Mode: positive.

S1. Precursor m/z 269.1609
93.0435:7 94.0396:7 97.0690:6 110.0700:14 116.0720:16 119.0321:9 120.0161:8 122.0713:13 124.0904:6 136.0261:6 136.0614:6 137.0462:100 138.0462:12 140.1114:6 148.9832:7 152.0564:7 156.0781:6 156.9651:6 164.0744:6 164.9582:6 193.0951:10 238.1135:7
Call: Low-mass fragments fit 122.0713 C6H8N3+, 94.0396 C4H4N3+. RT = 33 s

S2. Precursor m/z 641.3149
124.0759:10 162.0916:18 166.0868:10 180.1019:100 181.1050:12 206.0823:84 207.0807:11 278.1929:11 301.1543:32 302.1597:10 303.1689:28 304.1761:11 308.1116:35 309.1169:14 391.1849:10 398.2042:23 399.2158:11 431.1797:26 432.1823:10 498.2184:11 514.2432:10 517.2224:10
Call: Low-mass fragments fit 124.0759 C7H10NO+. RT = 144 s

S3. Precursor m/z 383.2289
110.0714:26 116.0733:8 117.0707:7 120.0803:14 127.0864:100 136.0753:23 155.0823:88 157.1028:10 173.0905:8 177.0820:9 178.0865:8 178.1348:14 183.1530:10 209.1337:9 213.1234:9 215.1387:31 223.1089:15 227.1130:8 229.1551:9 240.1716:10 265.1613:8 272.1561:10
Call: Low-mass fragments fit 120.0803 C8H10N+, 117.0707 C9H9+, 110.0714 C5H8N3+. Often a marker: 110.0714 (histidine immonium); isomers are possible. Tentative formulas, best first: C18H31N4O5+ 0.11. RT = 111 s

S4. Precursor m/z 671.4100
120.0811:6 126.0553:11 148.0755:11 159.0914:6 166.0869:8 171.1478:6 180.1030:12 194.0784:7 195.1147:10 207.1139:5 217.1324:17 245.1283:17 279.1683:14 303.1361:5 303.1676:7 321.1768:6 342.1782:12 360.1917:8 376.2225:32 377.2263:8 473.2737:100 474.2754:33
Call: [M+H]+ of C35H54N6O7; a weak lead is CC(C)CC(NC(=O)C(Cc1ccccc1)NC(=O)C1CCCN1C(=O)C1CCCN1C(=O)C(NC(=O)C(N)C(C)C)C(C)C)C(=O)O or something close to it. Class: Polypeptides. RT = 132 s.
Candidates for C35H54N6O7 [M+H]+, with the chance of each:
  CC(C)CC(NC(=O)C(Cc1ccccc1)NC(=O)C1CCCN1C(=O)C1CCCN1C(=O)C(NC(=O)C(N)C(C)C)C(C)C)C(=O)O: 0.54
  CCC(C)C(NC(=O)C(Cc1ccccc1)NC(=O)C1CCCN1C(=O)C1CCCN1C(=O)C(NC(=O)C(N)C(C)C)C(C)C)C(=O)O (in silico): 0.05
  not listed: 0.41
Peaks:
  m/z 473.2737 C20H37N6O7+
  m/z 376.2225 C20H30N3O4+
  m/z 360.1917 C19H26N3O4+
  m/z 342.1782 C14H24N5O5+
  m/z 321.1768 C12H25N4O6+
  m/z 303.1676 C12H23N4O5+
  m/z 303.1361 C17H15N6+
  m/z 245.1283 C14H17N2O2+
  m/z 217.1324 C11H15N5+•
  m/z 207.1139 C11H15N2O2+
  m/z 180.1030 C10H14NO2+
  m/z 166.0869 C9H12NO2+
  m/z 159.0914 C10H11N2+
  m/z 148.0755 C9H10NO+
  m/z 126.0553 C6H8NO2+
  m/z 120.0811 C8H10N+

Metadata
Sample origin: Mus musculus
MS platform: impact
Genotype: ApoE knockout
Material: feces
Dataset: ApoE-Knockout Mice Hypoxia Antibiotics
